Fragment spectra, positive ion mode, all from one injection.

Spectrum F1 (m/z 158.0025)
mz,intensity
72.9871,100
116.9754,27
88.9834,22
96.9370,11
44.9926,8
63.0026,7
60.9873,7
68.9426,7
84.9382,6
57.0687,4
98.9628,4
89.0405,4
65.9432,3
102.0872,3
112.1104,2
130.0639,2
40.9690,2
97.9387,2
Reads as inorganic or metal-containing ion. Confidence 0.80.

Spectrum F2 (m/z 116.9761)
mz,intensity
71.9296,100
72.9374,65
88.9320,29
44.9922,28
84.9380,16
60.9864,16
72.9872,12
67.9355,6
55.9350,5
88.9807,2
Reads as inorganic or metal-containing ion. Confidence 0.80.

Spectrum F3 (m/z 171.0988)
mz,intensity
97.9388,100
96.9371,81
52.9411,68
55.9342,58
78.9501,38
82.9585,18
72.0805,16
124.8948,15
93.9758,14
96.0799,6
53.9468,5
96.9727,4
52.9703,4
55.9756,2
Small ions: 96.0799 C6H10N+.

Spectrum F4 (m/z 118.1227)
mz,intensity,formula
59.0731,100,
58.0656,79,C3H8N+ (C3H8O lost)
44.0498,53,C2H6N+ (C4H10O lost)
72.0812,40,C4H10N+ (C2H6O lost)
72.9372,34,
45.0344,22,
71.9289,17,
100.1126,17,C6H14N+ (H2O lost)
118.1221,9,precursor
67.9347,8,
74.0964,5,C4H12N+ (C2H4O lost)
89.9332,2,
86.0949,2,
46.0642,2,
Tentatively N,N-Diethylethanolamine, CCN(CC)CCO (C6H15NO, [M+H]+). The call may need more than this one scan. Confidence 0.55.
Candidates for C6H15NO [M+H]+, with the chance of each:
  N,N-Diethylethanolamine, CCN(CC)CCO: 55%
  none of these: 45%

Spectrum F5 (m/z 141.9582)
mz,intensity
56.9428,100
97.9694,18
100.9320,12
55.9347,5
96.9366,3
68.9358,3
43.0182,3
Reads as inorganic or metal-containing ion. Confidence 0.80.

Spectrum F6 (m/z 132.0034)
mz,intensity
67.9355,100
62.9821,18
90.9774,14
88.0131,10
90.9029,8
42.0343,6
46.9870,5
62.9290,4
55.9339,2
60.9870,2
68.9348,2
Reads as inorganic or metal-containing ion. Confidence 0.80.

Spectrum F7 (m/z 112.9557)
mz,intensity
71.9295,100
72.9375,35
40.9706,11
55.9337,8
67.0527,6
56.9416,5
Reads as inorganic or metal-containing ion. Confidence 0.80.

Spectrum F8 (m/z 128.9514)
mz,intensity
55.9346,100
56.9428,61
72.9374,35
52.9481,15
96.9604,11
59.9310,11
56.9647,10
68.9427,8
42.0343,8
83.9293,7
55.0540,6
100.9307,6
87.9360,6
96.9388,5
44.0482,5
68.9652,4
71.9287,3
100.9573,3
Reads as inorganic or metal-containing ion. Confidence 0.80.

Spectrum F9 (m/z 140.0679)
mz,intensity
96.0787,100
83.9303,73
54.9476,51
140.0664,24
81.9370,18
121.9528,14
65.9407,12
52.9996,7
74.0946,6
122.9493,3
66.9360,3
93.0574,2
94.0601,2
Best ion formula, uncertain: C5H11NNaO2+. The call may need more than this one scan. Some main peaks are unassigned, so the spectrum may be mixed.

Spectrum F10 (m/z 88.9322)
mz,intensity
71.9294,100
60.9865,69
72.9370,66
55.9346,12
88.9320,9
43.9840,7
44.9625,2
Reads as inorganic or metal-containing ion. Confidence 0.80.

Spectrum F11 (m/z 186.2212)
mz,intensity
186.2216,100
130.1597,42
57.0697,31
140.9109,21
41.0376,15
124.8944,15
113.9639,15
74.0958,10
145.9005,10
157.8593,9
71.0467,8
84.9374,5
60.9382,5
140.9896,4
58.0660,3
The ion is C12H28N+.

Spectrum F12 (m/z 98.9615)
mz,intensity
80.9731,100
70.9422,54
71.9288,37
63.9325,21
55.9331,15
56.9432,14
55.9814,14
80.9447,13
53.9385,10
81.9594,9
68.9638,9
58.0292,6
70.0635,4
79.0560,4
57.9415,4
Reads as inorganic or metal-containing ion. Confidence 0.80.

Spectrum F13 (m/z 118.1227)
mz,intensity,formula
59.0733,100,
58.0655,72,C3H8N+ (C3H8O lost)
44.0499,41,C2H6N+ (C4H10O lost)
72.0809,32,C4H10N+ (C2H6O lost)
72.9366,29,
100.1116,20,C6H14N+ (H2O lost)
45.0344,19,
71.9294,8,
74.0970,7,C4H12N+ (C2H4O lost)
46.0650,6,C2H8N+ (C4H8O lost)
118.1227,6,precursor
68.9327,4,
56.0495,4,C3H6N+ (C3H10O lost)
85.9373,4,
67.9352,4,
44.9926,4,
55.9339,3,
73.9377,3,
Likely N,N-Diethylethanolamine, CCN(CC)CCO (C6H15NO, [M+H]+). Likely class: Organonitrogen compounds. Confidence 0.79.
Candidates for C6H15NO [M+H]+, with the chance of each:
  N,N-Diethylethanolamine, CCN(CC)CCO: 79%
  none of these: 21%

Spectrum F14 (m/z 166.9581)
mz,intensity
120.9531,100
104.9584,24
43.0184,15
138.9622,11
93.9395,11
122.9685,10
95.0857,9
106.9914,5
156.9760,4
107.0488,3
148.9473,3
Reads as inorganic or metal-containing ion. Confidence 0.80.

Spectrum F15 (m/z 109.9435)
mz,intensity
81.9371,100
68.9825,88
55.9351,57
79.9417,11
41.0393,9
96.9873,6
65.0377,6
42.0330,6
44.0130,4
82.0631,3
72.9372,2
Reads as inorganic or metal-containing ion. Confidence 0.80.

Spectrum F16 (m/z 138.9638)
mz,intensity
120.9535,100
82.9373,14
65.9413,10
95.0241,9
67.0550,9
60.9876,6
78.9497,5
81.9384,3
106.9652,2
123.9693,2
Reads as inorganic or metal-containing ion. Confidence 0.80.

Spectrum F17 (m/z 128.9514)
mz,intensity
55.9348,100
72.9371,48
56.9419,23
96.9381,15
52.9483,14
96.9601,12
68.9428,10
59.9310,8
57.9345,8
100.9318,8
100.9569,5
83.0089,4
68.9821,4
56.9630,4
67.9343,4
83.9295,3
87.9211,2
Reads as inorganic or metal-containing ion. Confidence 0.80.

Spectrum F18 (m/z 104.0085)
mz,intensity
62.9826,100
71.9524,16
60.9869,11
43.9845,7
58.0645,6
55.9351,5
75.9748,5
Reads as inorganic or metal-containing ion. Confidence 0.80.

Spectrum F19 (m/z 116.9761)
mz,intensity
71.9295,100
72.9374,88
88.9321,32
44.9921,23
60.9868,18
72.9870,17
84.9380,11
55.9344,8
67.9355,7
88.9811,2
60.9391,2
Reads as inorganic or metal-containing ion. Confidence 0.80.

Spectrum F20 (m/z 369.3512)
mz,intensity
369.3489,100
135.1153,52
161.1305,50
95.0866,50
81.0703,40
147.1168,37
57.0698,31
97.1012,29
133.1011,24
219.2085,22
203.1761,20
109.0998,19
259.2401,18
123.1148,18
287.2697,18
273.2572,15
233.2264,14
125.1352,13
Small ions: 147.1168 C11H15+, 133.1011 C10H13+, 97.1012 C7H13+, 81.0703 C6H9+, 57.0698 C4H9+.

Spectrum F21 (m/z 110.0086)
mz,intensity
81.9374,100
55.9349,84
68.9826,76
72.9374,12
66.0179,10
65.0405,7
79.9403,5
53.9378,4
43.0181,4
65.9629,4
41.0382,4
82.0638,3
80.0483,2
Reads as inorganic or metal-containing ion. Confidence 0.80.

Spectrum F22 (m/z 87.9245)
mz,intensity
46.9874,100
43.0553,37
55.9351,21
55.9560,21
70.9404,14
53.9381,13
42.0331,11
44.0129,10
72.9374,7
Reads as inorganic or metal-containing ion. Confidence 0.80.

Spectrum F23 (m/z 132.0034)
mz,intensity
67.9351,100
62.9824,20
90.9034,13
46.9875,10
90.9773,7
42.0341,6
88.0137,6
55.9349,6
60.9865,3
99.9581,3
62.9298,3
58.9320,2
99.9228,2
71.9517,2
Reads as inorganic or metal-containing ion. Confidence 0.80.

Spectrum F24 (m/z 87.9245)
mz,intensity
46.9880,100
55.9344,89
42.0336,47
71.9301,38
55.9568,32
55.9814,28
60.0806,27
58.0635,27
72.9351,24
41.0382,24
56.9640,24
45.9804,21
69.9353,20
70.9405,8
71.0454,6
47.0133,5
Reads as inorganic or metal-containing ion. Confidence 0.80.

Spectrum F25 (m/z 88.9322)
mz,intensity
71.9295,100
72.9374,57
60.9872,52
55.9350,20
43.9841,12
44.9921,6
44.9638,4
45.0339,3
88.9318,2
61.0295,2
Reads as inorganic or metal-containing ion. Confidence 0.80.

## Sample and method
Species: Homo sapiens
Acquired on: 6545 Q-TOF LC/MS
Title: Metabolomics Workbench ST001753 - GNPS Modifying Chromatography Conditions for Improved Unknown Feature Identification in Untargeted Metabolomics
